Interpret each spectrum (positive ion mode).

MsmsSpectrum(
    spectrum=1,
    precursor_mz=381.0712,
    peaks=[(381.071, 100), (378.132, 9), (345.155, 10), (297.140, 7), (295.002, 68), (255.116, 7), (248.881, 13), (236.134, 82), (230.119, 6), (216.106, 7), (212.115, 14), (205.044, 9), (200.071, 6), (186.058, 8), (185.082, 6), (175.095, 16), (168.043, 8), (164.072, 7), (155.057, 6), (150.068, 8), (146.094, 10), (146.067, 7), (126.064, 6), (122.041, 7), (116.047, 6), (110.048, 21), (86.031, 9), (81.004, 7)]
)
Likely inorganic or metal-containing ion. A better scan would help confirm this. Confidence 0.78. RT 0.3 min.

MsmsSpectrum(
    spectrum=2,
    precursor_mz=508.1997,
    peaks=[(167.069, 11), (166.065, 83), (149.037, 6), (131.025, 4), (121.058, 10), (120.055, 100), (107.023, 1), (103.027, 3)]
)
By mass alone: 120.055 C6H6N3+. Tentative formulas, best first: C24H31N5NaO4S+, score 0.17. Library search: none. RT 0.5 min.

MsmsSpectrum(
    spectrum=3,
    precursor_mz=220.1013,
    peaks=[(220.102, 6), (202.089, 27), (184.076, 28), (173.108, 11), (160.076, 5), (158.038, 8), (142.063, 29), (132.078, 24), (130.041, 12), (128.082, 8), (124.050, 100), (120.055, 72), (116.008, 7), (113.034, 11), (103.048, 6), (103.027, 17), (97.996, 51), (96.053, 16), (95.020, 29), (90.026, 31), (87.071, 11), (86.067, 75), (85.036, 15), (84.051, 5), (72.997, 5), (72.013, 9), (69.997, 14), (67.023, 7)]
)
No confident formula. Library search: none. RT 0.6 min.

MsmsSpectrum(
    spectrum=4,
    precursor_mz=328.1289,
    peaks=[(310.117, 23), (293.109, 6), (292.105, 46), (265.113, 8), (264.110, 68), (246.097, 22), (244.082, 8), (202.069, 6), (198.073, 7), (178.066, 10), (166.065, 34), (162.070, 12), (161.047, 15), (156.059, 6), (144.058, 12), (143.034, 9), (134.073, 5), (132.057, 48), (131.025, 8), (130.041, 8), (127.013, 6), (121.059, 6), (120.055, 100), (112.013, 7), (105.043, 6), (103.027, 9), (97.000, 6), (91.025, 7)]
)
Precursor loses H2O to 310.117. By mass alone: 120.055 C6H6N3+. No confident formula. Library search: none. RT 0.6 min.

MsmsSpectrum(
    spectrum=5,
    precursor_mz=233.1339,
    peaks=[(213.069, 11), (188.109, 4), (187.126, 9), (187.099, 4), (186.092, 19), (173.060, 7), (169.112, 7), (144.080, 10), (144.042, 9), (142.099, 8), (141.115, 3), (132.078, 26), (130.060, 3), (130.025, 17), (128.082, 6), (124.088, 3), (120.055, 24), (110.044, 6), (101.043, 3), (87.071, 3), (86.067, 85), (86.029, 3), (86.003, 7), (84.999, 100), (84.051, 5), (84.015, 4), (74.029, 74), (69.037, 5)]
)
No confident formula. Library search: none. RT 0.6 min.

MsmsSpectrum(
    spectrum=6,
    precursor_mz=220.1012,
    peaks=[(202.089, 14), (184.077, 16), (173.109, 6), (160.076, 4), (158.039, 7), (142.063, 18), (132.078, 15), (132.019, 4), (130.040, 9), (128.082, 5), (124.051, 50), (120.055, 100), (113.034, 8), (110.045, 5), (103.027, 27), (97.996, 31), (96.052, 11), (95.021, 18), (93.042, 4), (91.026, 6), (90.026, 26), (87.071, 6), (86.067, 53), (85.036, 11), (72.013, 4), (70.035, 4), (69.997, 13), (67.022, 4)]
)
Precursor loses H2O to 202.089. No confident formula. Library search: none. RT 0.6 min.

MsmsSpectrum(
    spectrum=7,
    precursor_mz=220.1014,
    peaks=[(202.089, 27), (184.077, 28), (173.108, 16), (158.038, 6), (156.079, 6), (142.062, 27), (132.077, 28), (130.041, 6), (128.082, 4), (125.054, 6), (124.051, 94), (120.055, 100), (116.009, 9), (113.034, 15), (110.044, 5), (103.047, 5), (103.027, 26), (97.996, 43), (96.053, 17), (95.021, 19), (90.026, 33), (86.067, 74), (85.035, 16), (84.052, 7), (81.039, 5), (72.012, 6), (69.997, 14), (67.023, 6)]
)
By mass alone: 113.034 C4H5N2O2+. No confident formula. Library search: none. RT 0.6 min.

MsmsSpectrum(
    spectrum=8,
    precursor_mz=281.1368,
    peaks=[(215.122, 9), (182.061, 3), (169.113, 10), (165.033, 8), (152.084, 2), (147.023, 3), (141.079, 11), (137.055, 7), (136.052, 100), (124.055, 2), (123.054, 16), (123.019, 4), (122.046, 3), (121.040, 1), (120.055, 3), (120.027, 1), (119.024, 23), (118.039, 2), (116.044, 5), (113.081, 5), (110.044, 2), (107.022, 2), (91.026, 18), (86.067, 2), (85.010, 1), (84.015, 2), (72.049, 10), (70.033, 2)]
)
Best ion formula, uncertain: C11H17N6O3+. Confidence 0.65. RT 0.7 min.
Annotated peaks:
123.019: C5H3N2O2+

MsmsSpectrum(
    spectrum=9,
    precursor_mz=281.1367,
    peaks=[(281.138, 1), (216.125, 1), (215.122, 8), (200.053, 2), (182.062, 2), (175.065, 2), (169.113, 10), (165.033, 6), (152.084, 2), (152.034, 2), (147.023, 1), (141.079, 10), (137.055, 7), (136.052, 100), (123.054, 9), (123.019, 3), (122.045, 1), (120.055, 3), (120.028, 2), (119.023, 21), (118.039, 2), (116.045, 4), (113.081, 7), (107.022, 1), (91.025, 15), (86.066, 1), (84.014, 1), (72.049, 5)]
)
Best ion formula, uncertain: C11H17N6O3+. Confidence 0.65. RT 0.7 min.

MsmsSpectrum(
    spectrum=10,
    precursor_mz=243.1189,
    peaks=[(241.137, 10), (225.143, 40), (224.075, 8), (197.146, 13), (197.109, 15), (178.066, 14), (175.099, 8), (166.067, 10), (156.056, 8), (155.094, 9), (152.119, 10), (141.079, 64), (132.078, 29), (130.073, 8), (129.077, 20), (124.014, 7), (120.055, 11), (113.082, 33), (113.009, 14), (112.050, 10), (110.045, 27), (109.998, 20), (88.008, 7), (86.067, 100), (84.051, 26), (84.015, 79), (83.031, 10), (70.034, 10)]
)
By mass alone: 113.082 C4H9N4+, 112.050 C4H6N3O+. No confident formula. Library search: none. RT 0.7 min.

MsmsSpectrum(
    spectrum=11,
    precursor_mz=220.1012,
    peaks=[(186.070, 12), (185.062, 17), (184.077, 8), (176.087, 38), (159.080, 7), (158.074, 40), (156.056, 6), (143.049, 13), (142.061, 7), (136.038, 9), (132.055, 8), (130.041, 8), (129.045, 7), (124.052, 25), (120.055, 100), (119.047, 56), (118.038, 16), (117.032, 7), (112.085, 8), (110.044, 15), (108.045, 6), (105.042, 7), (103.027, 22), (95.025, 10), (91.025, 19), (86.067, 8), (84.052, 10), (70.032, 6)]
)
No confident formula. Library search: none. RT 0.8 min.

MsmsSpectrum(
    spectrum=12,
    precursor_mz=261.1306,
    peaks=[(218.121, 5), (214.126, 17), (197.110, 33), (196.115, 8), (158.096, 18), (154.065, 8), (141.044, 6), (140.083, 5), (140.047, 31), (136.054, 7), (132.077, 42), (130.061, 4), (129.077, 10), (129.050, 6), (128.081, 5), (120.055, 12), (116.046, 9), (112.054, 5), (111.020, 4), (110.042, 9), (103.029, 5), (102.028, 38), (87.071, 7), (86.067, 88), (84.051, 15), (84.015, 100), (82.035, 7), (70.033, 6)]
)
By mass alone: 120.055 C6H6N3+. No confident formula. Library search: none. RT 0.8 min.

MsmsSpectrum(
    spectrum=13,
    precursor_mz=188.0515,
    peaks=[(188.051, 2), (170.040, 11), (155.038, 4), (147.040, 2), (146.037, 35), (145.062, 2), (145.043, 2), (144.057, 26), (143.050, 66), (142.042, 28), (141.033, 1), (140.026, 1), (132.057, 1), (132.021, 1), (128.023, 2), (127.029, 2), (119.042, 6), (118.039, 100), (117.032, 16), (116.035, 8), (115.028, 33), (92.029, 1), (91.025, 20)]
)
Precursor loses H2O to 170.040. No confident formula. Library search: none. RT 0.8 min.

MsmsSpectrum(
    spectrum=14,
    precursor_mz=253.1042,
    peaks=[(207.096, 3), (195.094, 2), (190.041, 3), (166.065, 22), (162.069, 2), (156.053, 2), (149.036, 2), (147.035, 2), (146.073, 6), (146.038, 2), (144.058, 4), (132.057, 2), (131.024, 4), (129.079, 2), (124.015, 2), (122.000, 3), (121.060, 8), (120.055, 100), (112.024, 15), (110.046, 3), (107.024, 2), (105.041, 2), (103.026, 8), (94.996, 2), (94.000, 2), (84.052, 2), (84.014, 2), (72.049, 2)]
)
By mass alone: 120.055 C6H6N3+. Tentative formulas, best first: C9H13N6O3+, score 0.11. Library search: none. RT 0.8 min.

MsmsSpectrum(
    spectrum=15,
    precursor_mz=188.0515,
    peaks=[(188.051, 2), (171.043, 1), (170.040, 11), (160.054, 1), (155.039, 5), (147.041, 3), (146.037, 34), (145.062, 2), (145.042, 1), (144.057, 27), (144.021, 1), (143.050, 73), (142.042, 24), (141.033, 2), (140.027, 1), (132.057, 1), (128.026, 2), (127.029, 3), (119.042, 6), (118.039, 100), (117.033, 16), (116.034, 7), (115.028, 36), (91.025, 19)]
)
Precursor loses H2O to 170.040. No confident formula. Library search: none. RT 0.8 min.

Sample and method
Source: Cortinarius croceus
Acquired on: impact HD
Study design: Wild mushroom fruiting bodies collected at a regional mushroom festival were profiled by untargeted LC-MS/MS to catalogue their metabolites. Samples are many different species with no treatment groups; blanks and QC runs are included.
Material: mushroom fruiting body tissue
Setting: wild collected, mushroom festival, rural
Extract: methanol
Data set: Mount Pisgah Mushrooms 2019 Samples
Keywords: Mushrooms, Mount Pisgah
Accession: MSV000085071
